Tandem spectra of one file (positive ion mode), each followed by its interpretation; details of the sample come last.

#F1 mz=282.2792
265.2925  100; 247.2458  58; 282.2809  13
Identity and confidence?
Ion formula probably C18H36NO+. Some main peaks are unassigned, so the spectrum may be mixed. Elutes at 1647 s.

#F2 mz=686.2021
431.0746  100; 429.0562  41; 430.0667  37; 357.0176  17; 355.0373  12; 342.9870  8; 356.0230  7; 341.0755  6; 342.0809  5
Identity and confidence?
Likely siloxane background ion. This scan alone may not settle the call. Elutes at 1610 s.

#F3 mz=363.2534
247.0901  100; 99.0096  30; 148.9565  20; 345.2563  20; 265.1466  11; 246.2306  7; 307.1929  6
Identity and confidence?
Ion formula C22H35O4+; adduct and structure open. This scan alone may not settle the call. Some main peaks are unassigned, so the spectrum may be mixed. Elutes at 1619 s.

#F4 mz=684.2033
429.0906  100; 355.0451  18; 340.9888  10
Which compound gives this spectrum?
Likely siloxane background ion. This scan alone may not settle the call. Elutes at 1646 s.

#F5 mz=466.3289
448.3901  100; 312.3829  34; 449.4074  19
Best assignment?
Ion formula C23H49NO6P+; adduct and structure open. This scan alone may not settle the call. Some main peaks are unassigned, so the spectrum may be mixed. Elutes at 1566 s.

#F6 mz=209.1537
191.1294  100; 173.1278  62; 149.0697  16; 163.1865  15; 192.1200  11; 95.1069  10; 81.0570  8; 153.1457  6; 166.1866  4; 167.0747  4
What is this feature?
Ion formula C13H21O2+; adduct and structure open. This scan alone may not settle the call. Some main peaks are unassigned, so the spectrum may be mixed. Elutes at 1581 s.

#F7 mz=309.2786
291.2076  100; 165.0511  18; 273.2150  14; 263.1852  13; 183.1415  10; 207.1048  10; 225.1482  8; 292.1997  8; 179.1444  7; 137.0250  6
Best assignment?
Ion formula C20H37O2+; adduct and structure open. This scan alone may not settle the call. Some main peaks are unassigned, so the spectrum may be mixed. Elutes at 1552 s.

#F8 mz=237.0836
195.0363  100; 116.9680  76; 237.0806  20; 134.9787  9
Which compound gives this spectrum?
Probably not a sample metabolite as such: calcium adduct ion, CaC8H21O3S+. Elutes at 1610 s.

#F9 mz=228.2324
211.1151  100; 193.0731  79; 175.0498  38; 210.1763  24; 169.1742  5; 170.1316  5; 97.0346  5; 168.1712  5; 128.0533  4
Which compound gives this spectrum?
Ion formula probably C14H30NO+. This scan alone may not settle the call. Some main peaks are unassigned, so the spectrum may be mixed. Elutes at 1659 s.

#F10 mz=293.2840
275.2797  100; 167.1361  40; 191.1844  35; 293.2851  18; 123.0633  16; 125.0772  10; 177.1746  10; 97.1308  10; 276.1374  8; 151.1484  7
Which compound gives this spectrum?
Ion formula C20H37O+; adduct and structure open. This scan alone may not settle the call. Some main peaks are unassigned, so the spectrum may be mixed. Elutes at 1660 s.

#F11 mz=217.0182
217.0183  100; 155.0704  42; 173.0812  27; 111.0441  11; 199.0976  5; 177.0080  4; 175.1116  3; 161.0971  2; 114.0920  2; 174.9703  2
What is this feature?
Low-mass fragments fit 111.0441 C6H7O2+. No formula scored well. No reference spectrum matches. Elutes at 1559 s.

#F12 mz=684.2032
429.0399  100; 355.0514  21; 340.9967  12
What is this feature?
Likely siloxane background ion. This scan alone may not settle the call. Elutes at 1583 s.

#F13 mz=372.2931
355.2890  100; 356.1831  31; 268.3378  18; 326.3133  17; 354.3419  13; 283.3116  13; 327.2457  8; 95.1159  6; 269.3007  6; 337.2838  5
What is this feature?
Ion C21H42NO2S+, likely [M+H]+ of C21H41NO2S; structure open. Class: Carboxylic acids and derivatives. This scan alone may not settle the call. Elutes at 1568 s.
Structure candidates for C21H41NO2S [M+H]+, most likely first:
- CCCCCCCCCCCCCCCCCC1NC(C(=O)O)CS1 (in silico) (20%)
- none of these (80%)

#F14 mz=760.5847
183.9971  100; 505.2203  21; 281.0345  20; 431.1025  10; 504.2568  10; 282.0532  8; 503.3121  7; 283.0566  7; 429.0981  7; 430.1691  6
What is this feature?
Ion formula C42H83NO8P+; adduct and structure open. This scan alone may not settle the call. Some main peaks are unassigned, so the spectrum may be mixed. Elutes at 1579 s.

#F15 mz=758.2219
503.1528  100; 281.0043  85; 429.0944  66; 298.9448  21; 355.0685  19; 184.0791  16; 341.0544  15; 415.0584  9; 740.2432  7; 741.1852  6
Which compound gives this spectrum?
Likely siloxane background ion. This scan alone may not settle the call. Elutes at 1630 s.

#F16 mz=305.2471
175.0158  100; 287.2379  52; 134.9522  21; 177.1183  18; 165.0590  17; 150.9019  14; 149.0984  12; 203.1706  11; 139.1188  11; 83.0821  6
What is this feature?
Ion formula probably C20H33O2+. Some main peaks are unassigned, so the spectrum may be mixed. Elutes at 1593 s.

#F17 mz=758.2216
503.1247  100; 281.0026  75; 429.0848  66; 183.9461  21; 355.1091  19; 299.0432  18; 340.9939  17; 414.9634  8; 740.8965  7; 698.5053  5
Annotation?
Likely siloxane background ion. This scan alone may not settle the call. Elutes at 1565 s.

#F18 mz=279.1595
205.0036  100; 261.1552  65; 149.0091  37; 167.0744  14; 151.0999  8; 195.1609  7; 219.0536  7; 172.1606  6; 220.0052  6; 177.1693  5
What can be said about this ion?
Ion formula probably C16H23O4+. This scan alone may not settle the call. Some main peaks are unassigned, so the spectrum may be mixed. Elutes at 1634 s.

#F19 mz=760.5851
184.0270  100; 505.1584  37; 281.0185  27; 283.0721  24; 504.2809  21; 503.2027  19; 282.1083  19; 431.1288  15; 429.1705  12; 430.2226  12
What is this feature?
Ion formula probably C42H83NO8P+. This scan alone may not settle the call. Elutes at 1643 s.

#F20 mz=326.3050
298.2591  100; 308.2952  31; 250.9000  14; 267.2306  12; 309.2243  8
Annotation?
Ion formula C20H40NO2+; adduct and structure open. Some main peaks are unassigned, so the spectrum may be mixed. Elutes at 1545 s.

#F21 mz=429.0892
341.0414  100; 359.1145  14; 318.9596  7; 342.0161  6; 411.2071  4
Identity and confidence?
Likely siloxane background ion. This scan alone may not settle the call. Elutes at 1615 s.

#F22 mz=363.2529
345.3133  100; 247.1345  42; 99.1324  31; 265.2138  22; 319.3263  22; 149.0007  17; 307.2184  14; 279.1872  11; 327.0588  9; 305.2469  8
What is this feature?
Ion formula probably C22H35O4+. Some main peaks are unassigned, so the spectrum may be mixed. Elutes at 1563 s.

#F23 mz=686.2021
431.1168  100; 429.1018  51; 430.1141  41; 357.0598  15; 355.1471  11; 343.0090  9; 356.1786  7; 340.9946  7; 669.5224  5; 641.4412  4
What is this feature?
Likely siloxane background ion. This scan alone may not settle the call. Elutes at 1548 s.

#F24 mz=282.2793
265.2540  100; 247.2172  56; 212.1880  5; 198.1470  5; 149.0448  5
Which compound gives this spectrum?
Ion formula C18H36NO+; adduct and structure open. This scan alone may not settle the call. Elutes at 1584 s.

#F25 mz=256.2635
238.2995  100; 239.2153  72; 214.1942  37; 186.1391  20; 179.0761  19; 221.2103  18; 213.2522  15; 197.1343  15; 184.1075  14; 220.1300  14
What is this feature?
Ion formula probably C16H34NO+. Elutes at 1607 s.

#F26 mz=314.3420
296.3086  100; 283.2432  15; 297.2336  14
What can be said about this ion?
Ion formula probably C20H44NO+. Elutes at 1661 s.

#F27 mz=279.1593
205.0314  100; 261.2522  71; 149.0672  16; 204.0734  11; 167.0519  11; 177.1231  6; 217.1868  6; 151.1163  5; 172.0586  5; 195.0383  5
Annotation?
Ion formula C16H23O4+; adduct and structure open. This scan alone may not settle the call. Some main peaks are unassigned, so the spectrum may be mixed. Elutes at 1538 s.

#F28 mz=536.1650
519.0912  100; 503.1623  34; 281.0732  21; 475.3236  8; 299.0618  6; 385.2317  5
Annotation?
Likely siloxane background ion. This scan alone may not settle the call. Elutes at 1652 s.

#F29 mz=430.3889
311.3296  100 [C21H43O+ (C4H9NO3 lost)]; 312.3379  14; 320.9604  7; 318.9639  5
Identity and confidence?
Ion formula probably C25H52NO4+. This scan alone may not settle the call. Elutes at 1541 s.

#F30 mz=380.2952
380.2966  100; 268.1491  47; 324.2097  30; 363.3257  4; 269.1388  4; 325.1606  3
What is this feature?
Ion formula C26H38NO+; adduct and structure open. This scan alone may not settle the call. Elutes at 1621 s.

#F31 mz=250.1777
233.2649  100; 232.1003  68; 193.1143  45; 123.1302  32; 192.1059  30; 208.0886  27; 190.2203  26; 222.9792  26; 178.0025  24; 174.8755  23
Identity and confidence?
Ion formula C13H25NNaO2+; adduct and structure open. Another ion of the same compound would help confirm this. Elutes at 1594 s.

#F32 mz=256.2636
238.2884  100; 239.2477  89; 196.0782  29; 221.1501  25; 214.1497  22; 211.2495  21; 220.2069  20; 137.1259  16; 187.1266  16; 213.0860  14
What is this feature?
Ion formula probably C16H34NO+. This scan alone may not settle the call. Elutes at 1539 s.

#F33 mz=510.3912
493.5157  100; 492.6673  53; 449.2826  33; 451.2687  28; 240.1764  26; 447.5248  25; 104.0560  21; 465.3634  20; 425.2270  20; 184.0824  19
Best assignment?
Ion formula probably C26H57NO6P+. Elutes at 1561 s.

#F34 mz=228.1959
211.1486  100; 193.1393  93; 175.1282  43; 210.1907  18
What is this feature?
Ion formula C13H26NO2+; adduct and structure open. This scan alone may not settle the call. Some main peaks are unassigned, so the spectrum may be mixed. Elutes at 1592 s.

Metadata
Source: Homo sapiens
Mass spectrometer: LTQ Orbitrap Velos
Material: Calu-3 2B4 cells
Method: lipidomics, positive mode
Treatment: MERS-CoV delta16 mutant infection
Time: 0 hours
Project: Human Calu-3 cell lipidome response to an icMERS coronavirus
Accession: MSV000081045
